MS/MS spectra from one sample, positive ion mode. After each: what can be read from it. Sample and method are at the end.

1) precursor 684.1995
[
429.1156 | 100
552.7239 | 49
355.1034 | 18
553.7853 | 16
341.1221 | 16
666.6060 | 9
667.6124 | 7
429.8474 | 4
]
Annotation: Reads as siloxane background ion. A better scan would help confirm this. It comes off at 5049 s.

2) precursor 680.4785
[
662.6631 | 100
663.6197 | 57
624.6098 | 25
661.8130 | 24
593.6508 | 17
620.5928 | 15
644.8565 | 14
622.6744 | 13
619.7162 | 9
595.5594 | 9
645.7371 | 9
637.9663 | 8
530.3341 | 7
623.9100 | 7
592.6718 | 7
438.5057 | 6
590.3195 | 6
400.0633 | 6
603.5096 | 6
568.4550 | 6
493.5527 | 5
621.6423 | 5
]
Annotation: Ion formula probably C42H67NO4P+. Another ion of the same compound would help confirm this. Much of the strong signal is not assigned to this ion. It comes off at 5054 s.

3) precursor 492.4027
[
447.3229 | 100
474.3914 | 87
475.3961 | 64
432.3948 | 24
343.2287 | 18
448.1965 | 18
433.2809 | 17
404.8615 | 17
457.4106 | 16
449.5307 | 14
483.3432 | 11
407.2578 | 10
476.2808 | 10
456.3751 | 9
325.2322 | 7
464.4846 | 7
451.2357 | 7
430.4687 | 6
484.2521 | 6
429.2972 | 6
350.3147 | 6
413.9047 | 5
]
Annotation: Ion formula probably C30H54NO4+. Much of the strong signal is not assigned to this ion. It comes off at 5050 s.

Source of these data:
Source: Homo sapiens
Instrument: LTQ Orbitrap Velos
Sample metadata: treatment: icMERS-CoV infection; method: lipidomics LC-MS/MS, HSST3 column, positive mode; time: 48 h; material: primary lung fibroblasts
Dataset: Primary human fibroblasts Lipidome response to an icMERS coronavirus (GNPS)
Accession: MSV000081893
